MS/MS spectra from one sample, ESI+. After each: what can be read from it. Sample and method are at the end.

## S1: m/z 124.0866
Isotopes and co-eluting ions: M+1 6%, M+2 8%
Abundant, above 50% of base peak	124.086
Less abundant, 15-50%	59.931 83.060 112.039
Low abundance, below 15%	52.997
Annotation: Tentative composition C6H10N3+. Eluted at 15.0 min. Collision energy 35.

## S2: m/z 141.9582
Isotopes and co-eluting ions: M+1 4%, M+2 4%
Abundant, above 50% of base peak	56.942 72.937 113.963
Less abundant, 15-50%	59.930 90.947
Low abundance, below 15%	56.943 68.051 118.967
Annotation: Likely inorganic or metal-containing ion. Eluted at 15.0 min. Collision energy 35.

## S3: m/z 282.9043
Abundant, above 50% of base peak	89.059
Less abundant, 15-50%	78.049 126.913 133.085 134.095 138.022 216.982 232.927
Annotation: Unassigned. The spectrum may be mixed. Eluted at 15.0 min. Collision energy 35.

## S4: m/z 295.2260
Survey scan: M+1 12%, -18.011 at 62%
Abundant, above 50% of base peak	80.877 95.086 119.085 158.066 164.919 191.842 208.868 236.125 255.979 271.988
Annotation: The ion is C18H31O3+. A better scan would help confirm this. Some main peaks are unassigned, so the spectrum may be mixed. Eluted at 15.0 min. Collision energy 35.

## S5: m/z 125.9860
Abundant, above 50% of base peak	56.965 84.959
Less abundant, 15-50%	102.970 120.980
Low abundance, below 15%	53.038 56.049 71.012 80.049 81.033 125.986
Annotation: Likely calcium adduct ion: CaC3H4NO2+. The spectrum may be mixed. Eluted at 15.0 min. Collision energy 35.

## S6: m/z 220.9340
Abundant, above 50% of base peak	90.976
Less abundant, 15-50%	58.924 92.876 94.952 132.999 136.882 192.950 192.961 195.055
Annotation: Likely inorganic or metal-containing ion. Eluted at 15.0 min. Collision energy 35.

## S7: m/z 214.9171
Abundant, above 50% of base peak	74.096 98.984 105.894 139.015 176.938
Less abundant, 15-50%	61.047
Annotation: Likely inorganic or metal-containing ion. Eluted at 15.0 min. Collision energy 35.

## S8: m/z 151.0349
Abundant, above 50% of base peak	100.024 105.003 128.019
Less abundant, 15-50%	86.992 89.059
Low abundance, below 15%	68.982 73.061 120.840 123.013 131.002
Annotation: Likely magnesium adduct ion: MgC5H7N2O2+. The spectrum may be mixed. Eluted at 15.0 min. Collision energy 35.

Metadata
Species: Homo sapiens
Mass spectrometer: Obitrap ID-X Tribrid
Run details: clinical group: deceased body donor; decomposition stage: Skeletonised; time: 872 days post-mortem; method: HILIC, positive ESI, metabolomics; material: tibial bone
Data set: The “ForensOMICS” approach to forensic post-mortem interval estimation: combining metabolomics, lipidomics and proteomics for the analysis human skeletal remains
